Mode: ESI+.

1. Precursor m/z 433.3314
351.146  5 / 342.047  4 / 335.259  5 C21H35O3+ loss of C6H10O / 261.221  12 C18H29O+ loss of C9H16O3 / 250.254  4 / 243.211  4 C18H27+ loss of C9H18O4 / 209.885  3 / 155.011  9 / 149.024  65 C8H5O3+ / 135.117  7 C10H15+ / 119.086  4 / 109.101  5 C8H13+ / 107.086  6 C8H11+ / 99.117  4 C7H15+ / 98.984  10 / 95.086  4 C7H11+ / 85.101  81 C6H13+ / 81.070  7 C6H9+ / 71.086  100 C5H11+ / 57.070  52 C4H9+
What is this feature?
Likely formula C27H44O4 ([M+H]+, ion C27H45O4+). Likely class: Benzene and substituted derivatives. Retention 11.1 min.
Chance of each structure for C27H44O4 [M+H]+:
CC(C)CCCCCCCOC(=O)c1ccccc1C(=O)OCCCCCCC(C)C, p=0.14
2-O-decyl 1-O-nonyl benzene-1,2-dicarboxylate, CCCCCCCCCCOC(=O)c1ccccc1C(=O)OCCCCCCCCC, p=0.09
other, p=0.77

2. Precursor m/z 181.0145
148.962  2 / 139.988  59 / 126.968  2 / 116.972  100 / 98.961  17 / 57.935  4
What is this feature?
Likely inorganic or metal-containing ion. Retention 11.2 min.

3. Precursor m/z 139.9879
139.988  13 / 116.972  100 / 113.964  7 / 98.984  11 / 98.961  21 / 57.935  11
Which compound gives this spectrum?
Likely inorganic or metal-containing ion. Retention 11.2 min.

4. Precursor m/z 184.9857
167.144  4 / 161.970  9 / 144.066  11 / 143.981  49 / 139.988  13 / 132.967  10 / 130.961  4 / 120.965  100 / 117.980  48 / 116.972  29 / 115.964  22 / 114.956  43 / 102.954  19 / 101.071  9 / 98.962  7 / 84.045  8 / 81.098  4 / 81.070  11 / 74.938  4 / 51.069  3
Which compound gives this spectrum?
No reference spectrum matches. Formula: undetermined. Retention 11.2 min.

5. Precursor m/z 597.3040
337.274  100 C21H37O3+ / 263.237  3 / 161.133  2 / 155.011  3 / 147.117  2 / 135.117  3 / 133.101  3 / 123.117  4 C9H15+ / 121.101  4 C9H13+ / 119.086  3 / 109.101  7 C8H13+ / 107.086  3 / 105.070  4 / 97.101  4 C7H13+ / 95.086  18 C7H11+ / 93.070  4 / 91.055  3 / 83.086  8 C6H11+ / 81.070  20 C6H9+ / 79.054  4 / 69.070  11 C5H9+ / 67.055  14 C5H7+ / 57.034  5 C3H5O+ / 55.055  7 C4H7+
What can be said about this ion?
Likely the lipid LPI 18:2 (C27H49O12P, [M+H]+). Retention 11.2 min.

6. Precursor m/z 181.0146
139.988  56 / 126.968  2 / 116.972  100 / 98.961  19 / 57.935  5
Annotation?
Likely inorganic or metal-containing ion. Retention 11.3 min.

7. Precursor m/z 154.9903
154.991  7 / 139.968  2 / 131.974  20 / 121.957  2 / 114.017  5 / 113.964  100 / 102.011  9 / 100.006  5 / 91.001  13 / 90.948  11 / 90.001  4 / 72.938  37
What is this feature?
Reads as iron adduct ion (FeC4H7N2O+). Retention 11.3 min.

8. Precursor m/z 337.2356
337.237  100 precursor / 319.227  17 / 318.934  2 / 296.143  2 / 291.125  3 / 277.216  4 C18H29O2+ loss of H5NaO2 / 275.236  6 C17H32NaO+ loss of CH2O3 / 273.116  3 / 263.199  4 C15H28NaO2+ loss of C3H6O2 / 249.183  39 C14H26NaO2+ loss of C4H8O2 / 235.167  19 C13H24NaO2+ loss of C5H10O2 / 193.085  10 / 167.069  20 C7H12NaO3+ loss of C11H22O / 163.149  3 C12H19+ loss of C6H15NaO4 / 153.053  8 C6H10NaO3+ loss of C12H24O / 151.073  45 C7H12NaO2+ loss of C11H22O2 / 147.118  2 / 139.037  7 C5H8NaO3+ loss of C13H26O / 137.058  5 C6H10NaO2+ / 125.021  49 C4H6NaO3+ / 121.101  4 C9H13+ / 109.102  8 C8H13+ / 107.086  3 C8H11+ / 97.102  4 C7H13+ / 95.086  12 C7H11+ / 93.070  4 C7H9+ / 83.086  6 C6H11+ / 81.070  10 C6H9+ / 69.071  7 C5H9+ / 67.055  11 C5H7+ / 61.952  2 / 57.071  4 C4H9+ / 55.055  4 C4H7+
Identity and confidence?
Tentative composition C18H34NaO4+. Another ion of the same compound would help confirm this. Retention 11.3 min.

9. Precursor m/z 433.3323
261.222  6 C18H29O+ loss of C9H16O3 / 155.011  3 / 149.023  66 C8H5O3+ / 121.101  3 / 111.874  3 / 98.984  5 / 85.101  67 C6H13+ / 81.070  3 / 71.086  100 C5H11+ / 57.070  56 C4H9+ / 54.958  2
Identity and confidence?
Likely formula C27H44O4 ([M+H]+, ion C27H45O4+). Likely class: Benzene and substituted derivatives. Retention 11.3 min.
Chance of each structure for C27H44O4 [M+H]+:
CC(C)CCCCCCCOC(=O)c1ccccc1C(=O)OCCCCCCC(C)C, p=0.14
2-O-decyl 1-O-nonyl benzene-1,2-dicarboxylate, CCCCCCCCCCOC(=O)c1ccccc1C(=O)OCCCCCCCCC, p=0.09
other, p=0.77

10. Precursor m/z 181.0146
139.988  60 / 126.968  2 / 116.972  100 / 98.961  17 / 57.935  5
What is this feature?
Likely inorganic or metal-containing ion. Retention 11.4 min.

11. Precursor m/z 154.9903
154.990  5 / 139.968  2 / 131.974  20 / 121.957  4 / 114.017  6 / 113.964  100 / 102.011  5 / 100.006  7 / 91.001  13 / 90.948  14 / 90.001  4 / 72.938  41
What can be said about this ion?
Likely inorganic or metal-containing ion. Retention 11.4 min.

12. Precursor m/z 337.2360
337.235  70 precursor / 335.213  9 / 319.224  10 C18H32NaO3+ loss of H2O / 269.846  8 / 261.275  8 / 249.183  31 C14H26NaO2+ loss of C4H8O2 / 235.167  20 C13H24NaO2+ loss of C5H10O2 / 195.970  8 / 193.084  26 C9H14NaO3+ loss of C9H20O / 179.068  44 C8H12NaO3+ loss of C10H22O / 153.052  100 C6H10NaO3+ loss of C12H24O / 150.066  8 / 141.952  7 / 139.036  19 C5H8NaO3+ loss of C13H26O / 137.057  49 C6H10NaO2+ / 125.021  52 C4H6NaO3+ / 123.041  15 C5H8NaO2+ / 109.026  9 C4H6NaO2+ / 95.086  18 C7H11+ / 93.031  10 C4H6NaO+ / 81.070  17 C6H9+ / 80.023  8 / 69.070  15 C5H9+ / 67.055  11 C5H7+ / 59.042  6 / 57.071  6 C4H9+
Best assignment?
Tentative composition C18H34NaO4+. This spectrum alone may not be enough to confirm it. Retention 11.4 min.

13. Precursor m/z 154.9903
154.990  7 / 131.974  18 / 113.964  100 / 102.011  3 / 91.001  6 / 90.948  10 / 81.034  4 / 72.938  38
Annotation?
Likely inorganic or metal-containing ion. Retention 11.5 min.

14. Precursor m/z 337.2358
337.236  39 precursor / 275.244  6 / 249.182  29 C14H26NaO2+ loss of C4H8O2 / 240.872  5 / 185.893  6 / 151.097  12 C6H15O4+ loss of C12H19Na / 143.959  6 / 125.021  43 C4H6NaO3+ / 123.042  100 C5H8NaO2+ / 96.125  5 / 95.086  7 C7H11+ / 81.070  8 C6H9+ / 67.055  5 C5H7+
What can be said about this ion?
Tentative composition C18H34NaO4+. This spectrum alone may not be enough to confirm it. Retention 11.5 min.

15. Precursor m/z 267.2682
267.268  21 precursor / 249.258  6 C18H33+ loss of H2O / 210.873  4 / 197.190  8 C13H25O+ loss of C5H10 / 184.889  7 / 153.832  3 / 151.148  7 C11H19+ loss of C7H16O / 151.135  3 / 137.133  11 C10H17+ loss of C8H18O / 129.953  4 / 123.117  33 C9H15+ loss of C9H20O / 111.117  13 C8H15+ loss of C10H20O / 109.101  62 C8H13+ loss of C10H22O / 104.001  4 / 98.070  4 / 97.101  29 C7H13+ loss of C11H22O / 95.086  100 C7H11+ loss of C11H24O / 85.101  19 C6H13+ loss of C12H22O / 85.065  12 C5H9O+ loss of C13H26 / 83.086  28 C6H11+ loss of C12H24O / 81.070  85 C6H9+ loss of C12H26O / 71.086  44 C5H11+ loss of C13H24O / 69.070  21 C5H9+ loss of C13H26O / 67.055  44 C5H7+ / 67.051  7 / 57.070  46 C4H9+ / 57.034  3 / 55.055  13 C4H7+
Which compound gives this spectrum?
A weak lead: FOH 18:2, C18H34O, [M+H]+. Retention 11.5 min.

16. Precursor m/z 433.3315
335.260  3 / 261.222  3 / 253.024  3 / 149.023  74 C8H5O3+ / 99.117  3 / 95.086  3 / 85.101  76 C6H13+ / 80.968  2 / 71.086  100 C5H11+ / 60.909  2 / 57.070  60 C4H9+
Identity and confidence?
Likely formula C27H44O4 ([M+H]+, ion C27H45O4+). Likely class: Benzene and substituted derivatives. Retention 11.5 min.
Chance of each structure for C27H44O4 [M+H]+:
CC(C)CCCCCCCOC(=O)c1ccccc1C(=O)OCCCCCCC(C)C, p=0.14
2-O-decyl 1-O-nonyl benzene-1,2-dicarboxylate, CCCCCCCCCCOC(=O)c1ccccc1C(=O)OCCCCCCCCC, p=0.09
other, p=0.77

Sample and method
Acquired on: Q Exactive
Method: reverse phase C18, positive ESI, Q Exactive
Material: Ketchup
Extract: methanol-water 1:1
Dataset: Burger ingredients common human diet
Repository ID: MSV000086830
